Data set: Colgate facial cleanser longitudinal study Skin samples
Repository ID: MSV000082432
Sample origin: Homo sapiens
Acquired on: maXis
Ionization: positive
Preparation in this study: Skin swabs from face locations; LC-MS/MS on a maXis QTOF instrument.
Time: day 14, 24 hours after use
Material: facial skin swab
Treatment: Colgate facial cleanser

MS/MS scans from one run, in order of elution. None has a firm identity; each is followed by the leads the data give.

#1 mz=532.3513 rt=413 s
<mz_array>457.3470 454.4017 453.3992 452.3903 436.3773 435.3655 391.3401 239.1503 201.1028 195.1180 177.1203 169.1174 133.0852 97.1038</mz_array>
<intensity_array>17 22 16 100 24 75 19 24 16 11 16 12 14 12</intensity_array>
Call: C24H54NO9S+; most likely C24H50O9S as [M+NH4]+. No structure assigned.

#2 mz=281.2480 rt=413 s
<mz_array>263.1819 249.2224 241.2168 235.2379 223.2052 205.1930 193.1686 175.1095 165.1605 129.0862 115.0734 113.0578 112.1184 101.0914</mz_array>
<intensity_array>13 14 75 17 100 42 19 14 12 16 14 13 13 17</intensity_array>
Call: Tentative composition C18H33O2+.

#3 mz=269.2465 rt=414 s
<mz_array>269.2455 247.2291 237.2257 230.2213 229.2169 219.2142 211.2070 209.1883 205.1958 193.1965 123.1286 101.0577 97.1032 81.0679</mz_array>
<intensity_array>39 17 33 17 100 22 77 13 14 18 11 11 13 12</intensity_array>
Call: C17H33O2+; most likely C17H32O2 as [M+H]+. No structure assigned. Estimated probability 0.82.
Annotated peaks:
269.2455 = precursor
229.2169 = C14H29O2+ (loss of C3H4)
211.2070 = C14H27O+ (loss of C3H6O)
209.1883 = C14H25O+ (loss of C3H8O)
205.1958 = C15H25+ (loss of C2H8O2)

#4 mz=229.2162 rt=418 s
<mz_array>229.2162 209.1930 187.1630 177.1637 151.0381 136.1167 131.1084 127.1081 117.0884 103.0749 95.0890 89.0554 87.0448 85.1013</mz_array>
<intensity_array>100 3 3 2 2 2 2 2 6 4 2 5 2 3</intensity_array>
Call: C14H29O2+; most likely C14H28O2 as [M+H]+. No structure assigned.

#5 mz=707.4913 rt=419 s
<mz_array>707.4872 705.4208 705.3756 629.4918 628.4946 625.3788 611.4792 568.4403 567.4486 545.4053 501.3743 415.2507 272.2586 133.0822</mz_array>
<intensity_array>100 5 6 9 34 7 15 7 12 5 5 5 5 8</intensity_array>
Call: Tentative composition C35H72NaO12+. This ion alone may not settle the call.

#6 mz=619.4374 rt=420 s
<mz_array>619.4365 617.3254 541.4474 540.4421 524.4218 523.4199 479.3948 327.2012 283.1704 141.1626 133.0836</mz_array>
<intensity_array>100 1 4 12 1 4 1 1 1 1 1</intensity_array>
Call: Tentative composition C31H64NaO10+. This ion alone may not settle the call.

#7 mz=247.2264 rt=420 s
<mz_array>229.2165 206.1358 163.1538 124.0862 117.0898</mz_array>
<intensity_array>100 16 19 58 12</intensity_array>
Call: Tentative composition C14H31O3+. Estimated probability 0.83.
Annotated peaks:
229.2165 = C14H29O2+ (loss of H2O)
117.0898 = C6H13O2+

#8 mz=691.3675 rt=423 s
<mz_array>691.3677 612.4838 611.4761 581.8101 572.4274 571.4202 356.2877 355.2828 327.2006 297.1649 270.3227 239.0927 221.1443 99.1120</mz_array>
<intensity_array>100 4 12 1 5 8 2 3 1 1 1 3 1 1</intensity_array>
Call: Tentative composition C35H56NaO12+. A better scan would help confirm this.

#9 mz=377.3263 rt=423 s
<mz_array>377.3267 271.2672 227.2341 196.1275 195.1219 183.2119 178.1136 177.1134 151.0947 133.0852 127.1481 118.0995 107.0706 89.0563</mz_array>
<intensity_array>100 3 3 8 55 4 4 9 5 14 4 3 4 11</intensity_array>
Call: C21H45O5+; most likely C21H44O5 as [M+H]+. No structure assigned. A better scan would help confirm this. Estimated probability 0.90.
Ranked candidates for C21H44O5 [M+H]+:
2-[2-[2-(2-tridecoxyethoxy)ethoxy]ethoxy]ethanol, CCCCCCCCCCCCCOCCOCCOCCOCCO, p=0.30
1-[2-[2-[2-(2-pentoxyethoxy)ethoxy]ethoxy]ethoxy]octane, CCCCCCCCOCCOCCOCCOCCOCCCCC, p=0.04
1-[2-[2-[2-(2-hexoxyethoxy)ethoxy]ethoxy]ethoxy]heptane, CCCCCCCOCCOCCOCCOCCOCCCCCC, p=0.04
2-[2-[2-(2-tridecan-6-yloxyethoxy)ethoxy]ethoxy]ethanol, CCCCCCCC(CCCCC)OCCOCCOCCOCCO, p=0.03
none of these, p=0.59
Annotated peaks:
377.3267 = precursor
195.1219 = C8H19O5+
183.2119 = C13H27+
127.1481 = C9H19+
107.0706 = C4H11O3+

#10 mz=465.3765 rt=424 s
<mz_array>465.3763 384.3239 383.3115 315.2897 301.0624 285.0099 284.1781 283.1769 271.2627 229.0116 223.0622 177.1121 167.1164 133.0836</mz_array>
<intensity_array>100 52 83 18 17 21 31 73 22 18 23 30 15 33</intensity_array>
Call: Tentative composition C25H53O7+. A better scan would help confirm this. Much of the strong signal is not assigned to this ion.

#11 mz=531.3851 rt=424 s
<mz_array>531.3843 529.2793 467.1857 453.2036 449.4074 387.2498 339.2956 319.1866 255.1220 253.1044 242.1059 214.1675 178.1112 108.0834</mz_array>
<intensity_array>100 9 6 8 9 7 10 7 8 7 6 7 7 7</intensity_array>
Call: Tentative composition C27H56NaO8+. This ion alone may not settle the call.

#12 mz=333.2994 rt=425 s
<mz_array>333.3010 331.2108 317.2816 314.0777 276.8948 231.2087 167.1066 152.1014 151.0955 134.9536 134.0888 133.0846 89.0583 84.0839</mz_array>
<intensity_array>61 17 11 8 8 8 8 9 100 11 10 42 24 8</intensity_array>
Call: Tentative composition C19H41O4+. Estimated probability 0.64.
Ranked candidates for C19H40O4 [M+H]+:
2-[2-(2-tridecoxyethoxy)ethoxy]ethanol, CCCCCCCCCCCCCOCCOCCOCCO, p=0.30
2-[2-[2-(11-methyldodecoxy)ethoxy]ethoxy]ethanol, CC(C)CCCCCCCCCCOCCOCCOCCO, p=0.09
2-[2-(2-tridecan-2-yloxyethoxy)ethoxy]ethanol, CCCCCCCCCCCC(C)OCCOCCOCCO, p=0.05
none of these, p=0.56
Annotated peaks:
333.3010 = precursor
231.2087 = C17H27+
151.0955 = C6H15O4+

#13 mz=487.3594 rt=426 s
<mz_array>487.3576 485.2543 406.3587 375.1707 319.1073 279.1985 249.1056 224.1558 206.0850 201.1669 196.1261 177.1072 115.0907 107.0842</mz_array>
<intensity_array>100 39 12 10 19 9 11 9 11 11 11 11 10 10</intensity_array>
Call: Tentative composition C25H52NaO7+. This ion alone may not settle the call. Much of the strong signal is not assigned to this ion.

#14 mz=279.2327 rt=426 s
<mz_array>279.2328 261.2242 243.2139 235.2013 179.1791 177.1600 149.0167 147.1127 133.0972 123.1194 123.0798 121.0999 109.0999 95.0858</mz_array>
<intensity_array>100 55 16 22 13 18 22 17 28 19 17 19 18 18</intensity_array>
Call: C18H31O2+; most likely C18H30O2 as [M+H]+. No structure assigned.

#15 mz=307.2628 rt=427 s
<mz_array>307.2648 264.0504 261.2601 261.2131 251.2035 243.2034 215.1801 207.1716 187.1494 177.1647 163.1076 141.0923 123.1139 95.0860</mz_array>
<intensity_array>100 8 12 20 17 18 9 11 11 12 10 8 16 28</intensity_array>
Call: C20H35O2+; most likely C20H34O2 as [M+H]+. No structure assigned.
